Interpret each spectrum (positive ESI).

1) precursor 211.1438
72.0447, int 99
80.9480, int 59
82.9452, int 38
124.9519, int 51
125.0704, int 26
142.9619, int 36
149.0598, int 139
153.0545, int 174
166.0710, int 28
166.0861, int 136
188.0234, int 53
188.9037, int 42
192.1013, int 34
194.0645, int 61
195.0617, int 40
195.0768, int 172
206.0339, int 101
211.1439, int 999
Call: Losses from the precursor: C2H7N to 166.0861. Fragments with one fitting formula: 72.0447 C3H6NO+. tR 0.5 min.

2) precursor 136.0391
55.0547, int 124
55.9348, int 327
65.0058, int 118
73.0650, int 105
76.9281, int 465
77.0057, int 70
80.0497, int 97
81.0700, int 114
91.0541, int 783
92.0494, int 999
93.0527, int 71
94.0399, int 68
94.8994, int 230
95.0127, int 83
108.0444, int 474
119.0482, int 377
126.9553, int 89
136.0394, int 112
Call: Best ion formula, uncertain: C7H6NO2+. tR 0.5 min.

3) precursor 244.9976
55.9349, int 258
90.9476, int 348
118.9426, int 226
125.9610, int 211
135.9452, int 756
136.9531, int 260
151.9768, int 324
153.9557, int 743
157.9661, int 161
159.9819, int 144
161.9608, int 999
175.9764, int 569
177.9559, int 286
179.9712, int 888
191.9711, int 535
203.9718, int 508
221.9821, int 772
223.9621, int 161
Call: Likely inorganic or metal-containing ion. tR 0.5 min.

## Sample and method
Organism or sample type: Homo sapiens
Instrument: Q Exactive
Method: Luna 1.6 um C18 PS
Dose: dilution factor 1
Extract: 80% ethanol
Material: serum (NIST SRM 1950)
Dataset: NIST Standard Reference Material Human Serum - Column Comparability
Keywords: GNPS, NIST, Serum, Chromatography
